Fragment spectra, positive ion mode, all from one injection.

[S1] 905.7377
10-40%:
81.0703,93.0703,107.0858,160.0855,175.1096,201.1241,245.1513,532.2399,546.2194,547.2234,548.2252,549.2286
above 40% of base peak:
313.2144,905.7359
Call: By mass alone: 107.0858 C8H11+, 93.0703 C7H9+, 81.0703 C6H9+. Formula: undetermined. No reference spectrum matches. Retention time: 50 s.

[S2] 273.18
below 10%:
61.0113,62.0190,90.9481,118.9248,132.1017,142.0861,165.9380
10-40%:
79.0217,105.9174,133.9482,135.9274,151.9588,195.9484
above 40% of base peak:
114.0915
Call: By mass alone: 114.0915 C6H12NO+. Formula: undetermined. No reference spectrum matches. Retention time: 94 s.

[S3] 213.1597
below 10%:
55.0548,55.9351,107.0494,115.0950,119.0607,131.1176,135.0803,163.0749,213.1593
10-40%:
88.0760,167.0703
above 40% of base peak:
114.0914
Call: By mass alone: 114.0914 C6H12NO+, 88.0760 C4H10NO+. Formula: undetermined. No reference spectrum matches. Retention time: 96 s.

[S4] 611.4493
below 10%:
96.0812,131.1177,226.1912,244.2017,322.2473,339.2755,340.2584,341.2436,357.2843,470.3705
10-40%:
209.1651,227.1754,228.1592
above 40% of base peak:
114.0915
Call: By mass alone: 114.0915 C6H12NO+, 96.0812 C6H10N+. Formula: undetermined. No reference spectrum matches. Retention time: 119 s.

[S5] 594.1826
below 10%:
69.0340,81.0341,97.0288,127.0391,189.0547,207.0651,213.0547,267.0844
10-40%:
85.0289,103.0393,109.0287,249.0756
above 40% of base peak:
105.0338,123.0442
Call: By mass alone: 127.0391 C6H7O3+, 123.0442 C7H7O2+, 109.0287 C6H5O2+, 103.0393 C4H7O3+, 97.0288 C5H5O2+, 85.0289 C4H5O2+, 81.0341 C5H5O+. Formula: undetermined. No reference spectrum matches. Retention time: 144 s.

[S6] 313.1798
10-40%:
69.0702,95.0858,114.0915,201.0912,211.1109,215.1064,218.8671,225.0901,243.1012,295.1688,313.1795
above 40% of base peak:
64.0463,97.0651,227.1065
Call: By mass alone: 114.0915 C6H12NO+, 97.0651 C6H9O+, 95.0858 C7H11+, 69.0702 C5H9+. Formula: undetermined. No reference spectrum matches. Retention time: 166 s.

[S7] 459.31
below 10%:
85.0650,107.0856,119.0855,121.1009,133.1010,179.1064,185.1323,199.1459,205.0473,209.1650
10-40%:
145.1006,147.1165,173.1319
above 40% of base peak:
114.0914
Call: By mass alone: 119.0855 C9H11+, 114.0914 C6H12NO+, 107.0856 C8H11+, 85.0650 C5H9O+. Formula: undetermined. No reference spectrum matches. Retention time: 167 s.

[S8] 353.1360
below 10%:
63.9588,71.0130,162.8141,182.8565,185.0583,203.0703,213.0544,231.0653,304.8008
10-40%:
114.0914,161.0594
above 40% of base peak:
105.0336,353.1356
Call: By mass alone: 114.0914 C6H12NO+, 71.0130 C3H3O2+. Formula: undetermined. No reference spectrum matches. Retention time: 171 s.

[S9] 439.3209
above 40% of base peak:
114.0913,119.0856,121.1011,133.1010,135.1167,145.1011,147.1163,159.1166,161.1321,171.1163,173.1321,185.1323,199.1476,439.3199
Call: By mass alone: 171.1163 C13H15+, 119.0856 C9H11+, 114.0913 C6H12NO+. Formula: undetermined. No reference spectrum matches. Retention time: 173 s.

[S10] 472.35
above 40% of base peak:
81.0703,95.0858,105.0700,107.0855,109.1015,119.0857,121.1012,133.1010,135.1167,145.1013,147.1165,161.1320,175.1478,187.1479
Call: Ion formula probably C30H47O4+. What was isolated is the M+1 isotope of that ion. Estimated probability 0.82. Retention time: 177 s.

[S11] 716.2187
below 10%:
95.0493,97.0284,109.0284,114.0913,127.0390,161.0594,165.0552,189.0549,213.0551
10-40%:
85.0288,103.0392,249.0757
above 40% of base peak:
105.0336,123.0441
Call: By mass alone: 123.0441 C7H7O2+, 103.0392 C4H7O3+, 85.0288 C4H5O2+. Formula: undetermined. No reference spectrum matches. Retention time: 187 s.

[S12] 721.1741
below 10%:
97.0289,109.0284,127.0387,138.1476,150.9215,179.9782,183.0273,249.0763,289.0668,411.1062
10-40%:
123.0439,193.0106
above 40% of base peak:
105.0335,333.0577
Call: By mass alone: 109.0284 C6H5O2+, 97.0289 C5H5O2+. Formula: undetermined. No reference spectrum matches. Retention time: 187 s.

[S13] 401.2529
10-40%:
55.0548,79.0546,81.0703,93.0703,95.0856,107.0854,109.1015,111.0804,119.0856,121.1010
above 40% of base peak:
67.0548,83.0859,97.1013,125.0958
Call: By mass alone: 119.0856 C9H11+, 111.0804 C7H11O+, 109.1015 C8H13+, 107.0854 C8H11+, 97.1013 C7H13+, 95.0856 C7H11+, 93.0703 C7H9+, 83.0859 C6H11+, 81.0703 C6H9+, 79.0546 C6H7+, 67.0548 C5H7+, 55.0548 C4H7+. Formula: undetermined. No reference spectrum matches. Retention time: 190 s.

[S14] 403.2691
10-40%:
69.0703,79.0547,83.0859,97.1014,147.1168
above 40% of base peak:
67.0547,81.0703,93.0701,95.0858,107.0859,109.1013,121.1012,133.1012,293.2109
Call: By mass alone: 109.1013 C8H13+, 107.0859 C8H11+, 97.1014 C7H13+, 95.0858 C7H11+, 93.0701 C7H9+, 83.0859 C6H11+, 81.0703 C6H9+, 79.0547 C6H7+, 69.0703 C5H9+, 67.0547 C5H7+. Formula: undetermined. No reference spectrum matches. Retention time: 190 s.

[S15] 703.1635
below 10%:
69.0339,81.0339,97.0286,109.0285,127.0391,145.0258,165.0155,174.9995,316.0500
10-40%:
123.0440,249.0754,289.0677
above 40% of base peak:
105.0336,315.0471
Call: By mass alone: 109.0285 C6H5O2+, 97.0286 C5H5O2+. Formula: undetermined. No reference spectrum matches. Retention time: 196 s.

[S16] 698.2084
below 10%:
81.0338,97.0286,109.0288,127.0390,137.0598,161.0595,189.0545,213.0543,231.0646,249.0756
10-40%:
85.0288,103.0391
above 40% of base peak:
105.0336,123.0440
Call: By mass alone: 127.0390 C6H7O3+, 123.0440 C7H7O2+, 109.0288 C6H5O2+, 103.0391 C4H7O3+, 85.0288 C4H5O2+, 81.0338 C5H5O+. Formula: undetermined. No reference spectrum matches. Retention time: 197 s.

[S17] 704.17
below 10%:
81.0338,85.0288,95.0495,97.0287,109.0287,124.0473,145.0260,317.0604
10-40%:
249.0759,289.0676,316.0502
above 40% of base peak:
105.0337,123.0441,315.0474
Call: Ion formula probably C34H32NaO15+. What was isolated is the M+1 isotope of that ion. Estimated probability 0.68. Retention time: 197 s.

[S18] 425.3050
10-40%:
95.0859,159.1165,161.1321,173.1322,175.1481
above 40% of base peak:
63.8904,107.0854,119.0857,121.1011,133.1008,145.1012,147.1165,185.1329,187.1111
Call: By mass alone: 119.0857 C9H11+, 107.0854 C8H11+, 95.0859 C7H11+. Formula: undetermined. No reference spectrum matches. Retention time: 199 s.

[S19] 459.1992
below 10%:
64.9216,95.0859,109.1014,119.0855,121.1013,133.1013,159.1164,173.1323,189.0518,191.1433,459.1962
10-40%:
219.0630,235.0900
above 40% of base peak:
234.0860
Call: Formula: undetermined. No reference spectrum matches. Retention time: 205 s.

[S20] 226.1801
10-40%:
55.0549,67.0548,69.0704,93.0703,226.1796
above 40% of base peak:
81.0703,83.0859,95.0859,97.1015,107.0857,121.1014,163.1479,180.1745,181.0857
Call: By mass alone: 107.0857 C8H11+, 97.1015 C7H13+, 95.0859 C7H11+, 93.0703 C7H9+, 83.0859 C6H11+, 81.0703 C6H9+, 69.0704 C5H9+, 67.0548 C5H7+, 55.0549 C4H7+. Formula: undetermined. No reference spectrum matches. Retention time: 205 s.

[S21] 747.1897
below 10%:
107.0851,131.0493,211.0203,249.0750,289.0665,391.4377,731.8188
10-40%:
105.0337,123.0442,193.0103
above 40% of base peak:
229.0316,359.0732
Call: By mass alone: 123.0442 C7H7O2+. Formula: undetermined. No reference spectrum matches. Retention time: 206 s.

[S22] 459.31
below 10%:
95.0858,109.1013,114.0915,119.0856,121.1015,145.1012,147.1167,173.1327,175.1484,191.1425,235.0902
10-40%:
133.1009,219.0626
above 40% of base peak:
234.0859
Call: By mass alone: 119.0856 C9H11+, 114.0915 C6H12NO+, 109.1013 C8H13+, 95.0858 C7H11+. Formula: undetermined. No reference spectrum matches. Retention time: 206 s.

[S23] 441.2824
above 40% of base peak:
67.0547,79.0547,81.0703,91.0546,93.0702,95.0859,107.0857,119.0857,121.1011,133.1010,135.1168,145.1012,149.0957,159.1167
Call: By mass alone: 119.0857 C9H11+, 107.0857 C8H11+, 95.0859 C7H11+, 93.0702 C7H9+, 91.0546 C7H7+, 81.0703 C6H9+, 79.0547 C6H7+, 67.0547 C5H7+. Possible markers: 91.0546 (benzyl or tropylium). Formula: undetermined. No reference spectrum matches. Retention time: 206 s.

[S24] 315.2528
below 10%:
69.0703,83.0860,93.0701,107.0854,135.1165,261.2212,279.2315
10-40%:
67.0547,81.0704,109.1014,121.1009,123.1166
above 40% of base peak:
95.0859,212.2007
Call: By mass alone: 109.1014 C8H13+, 107.0854 C8H11+, 95.0859 C7H11+, 93.0701 C7H9+, 83.0860 C6H11+, 81.0704 C6H9+, 69.0703 C5H9+, 67.0547 C5H7+. Formula: undetermined. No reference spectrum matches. Retention time: 208 s.

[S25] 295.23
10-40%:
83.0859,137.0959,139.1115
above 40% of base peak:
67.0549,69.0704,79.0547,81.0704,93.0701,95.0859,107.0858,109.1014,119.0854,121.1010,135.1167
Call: By mass alone: 95.0859 C7H11+, 93.0701 C7H9+, 83.0859 C6H11+, 81.0704 C6H9+, 79.0547 C6H7+, 69.0704 C5H9+, 67.0549 C5H7+. Formula: undetermined. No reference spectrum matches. Retention time: 208 s.

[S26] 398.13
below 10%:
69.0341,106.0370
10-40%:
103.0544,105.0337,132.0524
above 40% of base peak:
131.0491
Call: By mass alone: 103.0544 C8H7+. Formula: undetermined. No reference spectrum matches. Retention time: 211 s.

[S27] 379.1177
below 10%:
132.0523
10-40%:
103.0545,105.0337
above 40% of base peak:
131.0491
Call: By mass alone: 103.0545 C8H7+. Formula: undetermined. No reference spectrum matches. Retention time: 212 s.

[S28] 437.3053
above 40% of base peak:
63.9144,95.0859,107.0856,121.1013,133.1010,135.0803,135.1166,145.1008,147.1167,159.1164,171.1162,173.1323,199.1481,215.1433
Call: By mass alone: 107.0856 C8H11+, 95.0859 C7H11+. Formula: undetermined. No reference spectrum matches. Retention time: 213 s.

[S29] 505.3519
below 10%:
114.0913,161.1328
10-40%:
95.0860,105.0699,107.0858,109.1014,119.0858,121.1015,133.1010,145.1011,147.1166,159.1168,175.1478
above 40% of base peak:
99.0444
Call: By mass alone: 119.0858 C9H11+, 109.1014 C8H13+, 107.0858 C8H11+, 105.0699 C8H9+, 99.0444 C5H7O2+, 95.0860 C7H11+. Formula: undetermined. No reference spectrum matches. Retention time: 213 s.

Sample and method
Sample origin: Euphorbiaceae
MS platform: Q-Exactive Plus
Study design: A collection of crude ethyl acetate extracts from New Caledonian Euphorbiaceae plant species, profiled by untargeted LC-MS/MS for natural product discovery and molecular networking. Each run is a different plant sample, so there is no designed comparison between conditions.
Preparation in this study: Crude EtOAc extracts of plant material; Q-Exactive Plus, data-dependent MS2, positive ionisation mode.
Extract: ethyl acetate
Setting: New Caledonia
Material: plant crude extract
Method: Q-Exactive Plus, ddMS2, positive mode
Project: New Caledonian Euphorbiaceae part1
Tags: euphorbiaceae, new-caledonia
Repository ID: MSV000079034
